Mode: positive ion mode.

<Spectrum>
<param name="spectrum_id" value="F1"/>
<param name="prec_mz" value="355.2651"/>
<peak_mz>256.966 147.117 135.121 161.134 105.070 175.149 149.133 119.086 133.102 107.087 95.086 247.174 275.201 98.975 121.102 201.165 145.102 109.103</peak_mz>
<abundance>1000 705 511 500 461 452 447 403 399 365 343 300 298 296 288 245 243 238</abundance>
<ion>"" "C11H15+" "" "C12H17+ (C12H18O2 lost)" "C8H9+" "C13H19+ (C11H16O2 lost)" "C11H17+" "C9H11+" "C10H13+" "" "C7H11+" "" "C18H27O2+ (C6H8 lost)" "" "C9H13+" "C15H21+ (C9H14O2 lost)" "C11H13+" "C8H13+"</ion>
</Spectrum>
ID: Composition C24H35O2+; not identified further. May be an in-source fragment. Confidence 0.92. tR 4.1 min.

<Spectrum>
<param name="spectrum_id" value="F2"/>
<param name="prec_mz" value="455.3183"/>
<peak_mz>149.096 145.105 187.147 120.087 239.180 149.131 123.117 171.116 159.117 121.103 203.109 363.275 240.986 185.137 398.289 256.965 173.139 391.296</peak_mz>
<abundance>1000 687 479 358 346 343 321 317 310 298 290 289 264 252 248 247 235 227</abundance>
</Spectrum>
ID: Best ion formula, uncertain: C29H43O4+. tR 4.1 min.

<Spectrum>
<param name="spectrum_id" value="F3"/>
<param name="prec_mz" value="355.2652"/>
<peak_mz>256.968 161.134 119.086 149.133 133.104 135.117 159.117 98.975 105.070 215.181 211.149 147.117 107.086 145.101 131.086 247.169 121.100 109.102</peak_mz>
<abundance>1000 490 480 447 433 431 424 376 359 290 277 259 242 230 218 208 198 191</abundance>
<ion>"" "" "C9H11+" "C11H17+" "" "C10H15+" "C12H15+ (C12H20O2 lost)" "" "C8H9+" "C16H23+ (C8H12O2 lost)" "C16H19+ (C8H16O2 lost)" "C11H15+" "C8H11+" "C11H13+" "C10H11+" "C16H23O2+ (C8H12 lost)" "" "C8H13+"</ion>
</Spectrum>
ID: Composition C24H35O2+; not identified further. May be an in-source fragment. Confidence 0.92. tR 4.1 min.

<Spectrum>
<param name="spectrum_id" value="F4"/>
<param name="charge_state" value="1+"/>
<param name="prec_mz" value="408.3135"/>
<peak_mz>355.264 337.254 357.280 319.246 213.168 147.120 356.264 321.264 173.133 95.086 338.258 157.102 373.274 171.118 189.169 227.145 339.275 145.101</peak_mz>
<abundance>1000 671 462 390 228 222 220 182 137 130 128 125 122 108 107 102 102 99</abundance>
<ion>"C24H35O2+ (2 H2O + NH3 lost)" "C24H33O+ (H9NO3 lost)" "" "" "" "" "" "" "C13H17+" "C7H11+" "" "C12H13+" "C24H37O3+ (H2O + NH3 lost)" "C13H15+" "" "" "" "C11H13+"</ion>
</Spectrum>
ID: C24H42NO4+; most likely C24H38O4 as [M+NH4]+. No structure assigned. Likely class: Steroids and steroid derivatives. Confidence 0.87. tR 4.2 min.
Chance of each structure for C24H38O4 [M+NH4]+: 7alpha-hydroxy-3-oxo-5beta-cholan-24-oate, CC(CCC(=O)O)C1CCC2C3C(O)CC4CC(=O)CCC4(C)C3CCC12C, p=26%; 12alpha-hydroxy-3-oxo-5beta-cholan-24-oate, CC(CCC(=O)O)C1CCC2C3CCC4CC(=O)CCC4(C)C3CC(O)C12C, p=9%; 3a,7k-chenodeoxy-cholic-acid, CC(CCC(=O)O)C1CCC2C3C(=O)CC4CC(O)CCC4(C)C3CCC12C, p=9%; other, p=56%

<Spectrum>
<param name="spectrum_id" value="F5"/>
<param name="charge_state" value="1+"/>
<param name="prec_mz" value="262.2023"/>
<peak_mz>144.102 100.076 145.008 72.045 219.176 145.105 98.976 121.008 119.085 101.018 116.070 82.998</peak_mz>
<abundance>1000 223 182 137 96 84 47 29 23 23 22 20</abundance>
<ion>"C7H14NO2+ (C6H14O2 lost)" "C5H10NO+ (C8H18O3 lost)" "" "C3H6NO+ (C10H22O3 lost)" "" "" "" "" "" "" "" ""</ion>
</Spectrum>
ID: C13H28NO4+; most likely C13H27NO4 as [M+H]+. No structure assigned. Likely class: Carboxylic acids and derivatives. Confidence 0.88. tR 4.2 min.
Chance of each structure for C13H27NO4 [M+H]+: CCCCOCCOCCOC(=O)N(CC)CC (in silico), p=16%; other, p=84%

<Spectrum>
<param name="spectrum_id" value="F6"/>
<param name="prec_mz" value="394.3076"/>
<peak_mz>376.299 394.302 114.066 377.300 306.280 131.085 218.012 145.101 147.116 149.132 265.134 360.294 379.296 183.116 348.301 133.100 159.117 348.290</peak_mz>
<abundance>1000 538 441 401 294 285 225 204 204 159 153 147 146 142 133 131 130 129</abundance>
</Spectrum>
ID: Precursor loses CH2O2 to 348.301. Fragments with one fitting formula: 159.117 C12H15+, 145.101 C11H13+. tR 4.2 min.

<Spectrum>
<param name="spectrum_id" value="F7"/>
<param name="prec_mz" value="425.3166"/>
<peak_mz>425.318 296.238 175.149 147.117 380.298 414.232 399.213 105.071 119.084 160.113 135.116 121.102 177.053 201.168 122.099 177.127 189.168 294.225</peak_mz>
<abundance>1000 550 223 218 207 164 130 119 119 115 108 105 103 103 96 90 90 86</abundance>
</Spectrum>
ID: Fragments with one fitting formula: 160.113 C11H14N+, 121.102 C9H13+, 105.071 C8H9+. tR 4.2 min.

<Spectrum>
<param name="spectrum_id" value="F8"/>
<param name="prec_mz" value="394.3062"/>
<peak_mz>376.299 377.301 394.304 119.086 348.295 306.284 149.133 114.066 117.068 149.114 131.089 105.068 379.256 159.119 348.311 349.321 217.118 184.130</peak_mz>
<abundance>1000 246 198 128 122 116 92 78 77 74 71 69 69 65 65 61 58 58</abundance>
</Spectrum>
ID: Fragments with one fitting formula: 149.133 C11H17+, 119.086 C9H11+, 114.066 C4H8N3O+. Ranked ion formulas (unconfirmed): C22H40N3O3+ (score 0.30, explains 34%). tR 4.1 min.

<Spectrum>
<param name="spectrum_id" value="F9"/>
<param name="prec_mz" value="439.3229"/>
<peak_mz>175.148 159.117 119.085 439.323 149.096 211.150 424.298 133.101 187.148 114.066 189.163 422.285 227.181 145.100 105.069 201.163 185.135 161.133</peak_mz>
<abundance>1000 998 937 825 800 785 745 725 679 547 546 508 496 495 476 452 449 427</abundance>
<ion>"C13H19+" "C12H15+" "C9H11+" "precursor" "C10H13O+" "" "C28H40O3+•" "C10H13+" "C14H19+" "" "" "" "C17H23+" "" "C8H9+" "" "" "C12H17+"</ion>
</Spectrum>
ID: Best ion formula, uncertain: C29H43O3+. Confidence 0.90. tR 4.1 min.

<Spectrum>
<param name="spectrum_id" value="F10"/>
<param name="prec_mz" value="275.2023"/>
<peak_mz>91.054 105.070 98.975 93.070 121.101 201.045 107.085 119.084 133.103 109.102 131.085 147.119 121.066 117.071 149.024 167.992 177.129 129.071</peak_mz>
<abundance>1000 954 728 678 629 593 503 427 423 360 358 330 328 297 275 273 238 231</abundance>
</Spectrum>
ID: Composition C18H27O2+; not identified further. tR 4.2 min.

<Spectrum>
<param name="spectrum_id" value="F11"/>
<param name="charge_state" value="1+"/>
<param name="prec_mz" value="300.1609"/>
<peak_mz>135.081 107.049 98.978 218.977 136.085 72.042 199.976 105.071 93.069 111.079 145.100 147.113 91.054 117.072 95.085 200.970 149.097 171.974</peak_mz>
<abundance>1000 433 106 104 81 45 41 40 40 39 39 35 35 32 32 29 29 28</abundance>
<ion>"C9H11O+ (C9H11NO2 lost)" "C7H7O+ (C11H15NO2 lost)" "" "" "" "" "" "C8H9+ (C10H13NO3 lost)" "" "" "" "" "" "" "" "" "" ""</ion>
</Spectrum>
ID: Best ion formula, uncertain: C18H22NO3+. Confidence 0.69. tR 4.2 min.

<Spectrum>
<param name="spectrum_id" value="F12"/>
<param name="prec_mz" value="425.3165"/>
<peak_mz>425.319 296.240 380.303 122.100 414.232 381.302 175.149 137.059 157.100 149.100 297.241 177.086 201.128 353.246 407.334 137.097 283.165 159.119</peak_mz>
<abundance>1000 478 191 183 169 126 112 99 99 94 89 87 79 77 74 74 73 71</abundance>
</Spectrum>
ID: Unknown. tR 4.1 min.

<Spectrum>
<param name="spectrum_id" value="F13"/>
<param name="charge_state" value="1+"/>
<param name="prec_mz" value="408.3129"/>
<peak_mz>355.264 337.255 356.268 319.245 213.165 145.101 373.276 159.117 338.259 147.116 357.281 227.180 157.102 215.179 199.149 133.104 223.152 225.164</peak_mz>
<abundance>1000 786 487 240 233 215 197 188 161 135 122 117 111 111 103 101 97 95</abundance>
<ion>"C24H35O2+ (2 H2O + NH3 lost)" "C24H33O+ (H9NO3 lost)" "" "C24H31+ (H11NO4 lost)" "C16H21+ (C8H21NO4 lost)" "C11H13+" "C24H37O3+ (H2O + NH3 lost)" "C12H15+" "" "C11H15+" "" "" "C12H13+" "C16H23+ (C8H19NO4 lost)" "C15H19+" "" "" ""</ion>
</Spectrum>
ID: Tentatively 7alpha-hydroxy-3-oxo-5beta-cholan-24-oate, CC(CCC(=O)O)C1CCC2C3C(O)CC4CC(=O)CCC4(C)C3CCC12C or a related isomer (C24H38O4, [M+NH4]+). Likely class: Steroids and steroid derivatives. Confidence 0.65. tR 4.2 min.
Chance of each structure for C24H38O4 [M+NH4]+: 7alpha-hydroxy-3-oxo-5beta-cholan-24-oate, CC(CCC(=O)O)C1CCC2C3C(O)CC4CC(=O)CCC4(C)C3CCC12C, p=40%; 12alpha-hydroxy-3-oxo-5beta-cholan-24-oate, CC(CCC(=O)O)C1CCC2C3CCC4CC(=O)CCC4(C)C3CC(O)C12C, p=24%; 3beta-Hydroxy-11-oxo-5beta-cholan-24-oic Acid, CC(CCC(=O)O)C1CCC2C3CCC4CC(O)CCC4(C)C3C(=O)CC12C, p=6%; CC(CCC(=O)O)C1CCC2C3CC(=O)C4CC(O)CCC4(C)C3CCC12C, p=5%; other, p=25%

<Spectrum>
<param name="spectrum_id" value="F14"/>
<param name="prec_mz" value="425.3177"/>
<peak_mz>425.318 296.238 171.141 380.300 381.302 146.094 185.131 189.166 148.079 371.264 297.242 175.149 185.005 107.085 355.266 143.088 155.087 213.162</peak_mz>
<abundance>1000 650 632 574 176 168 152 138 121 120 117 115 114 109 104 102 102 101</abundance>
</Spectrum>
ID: No confident match or formula. tR 4.2 min.

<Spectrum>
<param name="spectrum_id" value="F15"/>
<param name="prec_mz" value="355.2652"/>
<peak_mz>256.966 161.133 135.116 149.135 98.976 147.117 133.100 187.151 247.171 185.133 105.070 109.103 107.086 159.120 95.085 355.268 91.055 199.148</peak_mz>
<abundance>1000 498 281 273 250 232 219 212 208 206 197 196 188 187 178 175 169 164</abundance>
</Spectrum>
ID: Best ion formula, uncertain: C24H35O2+. A better scan would help confirm this. tR 4.1 min.

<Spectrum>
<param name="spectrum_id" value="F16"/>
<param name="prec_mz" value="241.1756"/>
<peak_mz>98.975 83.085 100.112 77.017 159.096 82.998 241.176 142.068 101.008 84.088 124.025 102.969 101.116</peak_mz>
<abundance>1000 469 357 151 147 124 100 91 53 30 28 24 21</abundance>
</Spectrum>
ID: Fragments with one fitting formula: 100.112 C6H14N+. tR 4.2 min.

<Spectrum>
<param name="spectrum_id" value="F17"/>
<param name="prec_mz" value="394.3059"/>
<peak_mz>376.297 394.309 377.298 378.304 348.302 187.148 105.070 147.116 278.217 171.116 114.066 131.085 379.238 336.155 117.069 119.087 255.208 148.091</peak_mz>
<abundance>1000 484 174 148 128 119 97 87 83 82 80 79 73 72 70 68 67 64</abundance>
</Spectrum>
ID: Fragments with one fitting formula: 131.085 C10H11+, 105.070 C8H9+. tR 4.1 min.

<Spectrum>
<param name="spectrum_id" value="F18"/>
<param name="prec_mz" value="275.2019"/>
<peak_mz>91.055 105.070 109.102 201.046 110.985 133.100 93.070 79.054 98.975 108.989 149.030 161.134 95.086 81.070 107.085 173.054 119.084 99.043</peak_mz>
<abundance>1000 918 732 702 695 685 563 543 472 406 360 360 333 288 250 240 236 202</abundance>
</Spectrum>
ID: Composition C18H27O2+; not identified further. tR 4.2 min.

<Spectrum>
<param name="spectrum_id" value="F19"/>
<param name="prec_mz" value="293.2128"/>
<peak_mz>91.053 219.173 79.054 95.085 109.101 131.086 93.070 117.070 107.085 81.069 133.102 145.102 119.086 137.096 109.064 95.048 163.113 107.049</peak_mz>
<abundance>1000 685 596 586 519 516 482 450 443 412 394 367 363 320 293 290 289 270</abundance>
<ion>"" "" "C6H7+" "C7H11+ (C11H18O3 lost)" "C8H13+ (C10H16O3 lost)" "C10H11+ (C8H18O3 lost)" "C7H9+" "C9H9+ (C9H20O3 lost)" "C8H11+ (C10H18O3 lost)" "" "C10H13+ (C8H16O3 lost)" "C11H13+ (C7H16O3 lost)" "C9H11+ (C9H18O3 lost)" "C9H13O+ (C9H16O2 lost)" "C7H9O+ (C11H20O2 lost)" "" "C11H15O+ (C7H14O2 lost)" "C7H7O+ (C11H22O2 lost)"</ion>
</Spectrum>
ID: Composition C18H29O3+; not identified further. Confidence 0.99. tR 4.2 min.

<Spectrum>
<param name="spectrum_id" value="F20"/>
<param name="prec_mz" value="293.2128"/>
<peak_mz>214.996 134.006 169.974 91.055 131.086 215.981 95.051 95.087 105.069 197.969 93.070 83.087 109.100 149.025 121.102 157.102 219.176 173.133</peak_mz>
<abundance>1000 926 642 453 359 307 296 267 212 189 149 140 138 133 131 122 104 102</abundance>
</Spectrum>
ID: Best ion formula, uncertain: C18H29O3+. Some main peaks are unassigned, so the spectrum may be mixed. tR 4.2 min.

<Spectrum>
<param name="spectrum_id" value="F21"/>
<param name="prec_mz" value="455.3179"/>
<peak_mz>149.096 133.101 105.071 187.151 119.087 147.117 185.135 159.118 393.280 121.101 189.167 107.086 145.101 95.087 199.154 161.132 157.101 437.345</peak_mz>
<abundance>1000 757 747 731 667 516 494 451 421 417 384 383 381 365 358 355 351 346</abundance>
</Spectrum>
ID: Best ion formula, uncertain: C29H43O4+. tR 4.1 min.

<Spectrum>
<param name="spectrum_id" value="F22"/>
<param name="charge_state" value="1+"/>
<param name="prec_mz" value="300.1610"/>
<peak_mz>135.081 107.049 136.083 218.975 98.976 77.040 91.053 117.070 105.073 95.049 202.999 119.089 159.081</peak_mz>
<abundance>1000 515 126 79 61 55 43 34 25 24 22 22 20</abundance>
<ion>"C9H11O+ (C9H11NO2 lost)" "C7H7O+ (C11H15NO2 lost)" "" "" "" "" "" "" "" "" "" "" ""</ion>
</Spectrum>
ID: Best ion formula, uncertain: C18H22NO3+. Confidence 0.69. tR 4.2 min.

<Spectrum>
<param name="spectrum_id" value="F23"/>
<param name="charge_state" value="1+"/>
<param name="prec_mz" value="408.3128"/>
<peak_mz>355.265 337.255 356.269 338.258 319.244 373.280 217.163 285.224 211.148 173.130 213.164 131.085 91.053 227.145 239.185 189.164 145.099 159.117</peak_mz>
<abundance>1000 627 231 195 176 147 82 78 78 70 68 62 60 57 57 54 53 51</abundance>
<ion>"C24H35O2+ (2 H2O + NH3 lost)" "C24H33O+ (H9NO3 lost)" "" "" "C24H31+ (H11NO4 lost)" "" "" "" "C16H19+ (C8H23NO4 lost)" "" "C16H21+ (C8H21NO4 lost)" "C10H11+" "" "" "" "C14H21+" "" "C12H15+"</ion>
</Spectrum>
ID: Tentatively 7alpha-hydroxy-3-oxo-5beta-cholan-24-oate, CC(CCC(=O)O)C1CCC2C3C(O)CC4CC(=O)CCC4(C)C3CCC12C or a related isomer (C24H38O4, [M+NH4]+). Likely class: Steroids and steroid derivatives. Confidence 0.65. tR 4.1 min.
Chance of each structure for C24H38O4 [M+NH4]+: 7alpha-hydroxy-3-oxo-5beta-cholan-24-oate, CC(CCC(=O)O)C1CCC2C3C(O)CC4CC(=O)CCC4(C)C3CCC12C, p=39%; 12alpha-hydroxy-3-oxo-5beta-cholan-24-oate, CC(CCC(=O)O)C1CCC2C3CCC4CC(=O)CCC4(C)C3CC(O)C12C, p=24%; 3beta-Hydroxy-11-oxo-5beta-cholan-24-oic Acid, CC(CCC(=O)O)C1CCC2C3CCC4CC(O)CCC4(C)C3C(=O)CC12C, p=6%; CC(CCC(=O)O)C1CCC2C3CC(=O)C4CC(O)CCC4(C)C3CCC12C, p=5%; other, p=26%

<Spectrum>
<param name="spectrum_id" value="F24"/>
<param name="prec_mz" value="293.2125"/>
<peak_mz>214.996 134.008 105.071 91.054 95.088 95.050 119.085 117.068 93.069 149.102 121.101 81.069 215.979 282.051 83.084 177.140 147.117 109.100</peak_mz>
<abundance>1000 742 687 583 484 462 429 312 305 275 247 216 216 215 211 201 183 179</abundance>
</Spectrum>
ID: Best ion formula, uncertain: C18H29O3+. tR 4.2 min.

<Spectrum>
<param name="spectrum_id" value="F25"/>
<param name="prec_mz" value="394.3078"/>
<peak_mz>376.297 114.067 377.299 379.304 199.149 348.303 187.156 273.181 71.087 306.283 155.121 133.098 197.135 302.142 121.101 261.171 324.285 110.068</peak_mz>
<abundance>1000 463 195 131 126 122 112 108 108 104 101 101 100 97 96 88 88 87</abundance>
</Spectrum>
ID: Precursor loses H2O to 376.297, CH2O2 to 348.303. Ranked ion formulas (unconfirmed): C22H40N3O3+ (score 0.85, explains 48%). Top candidate: [M+H]+ of C22H39N3O3. Assuming C22H40N3O3+: assigned ions: 376.297 C22H38N3O2+, 348.303 C21H38N3O+, 199.149 C15H19+, 133.098 C5H13N2O2+, 121.101 C9H13+, 114.067 C4H8N3O+. tR 4.2 min.

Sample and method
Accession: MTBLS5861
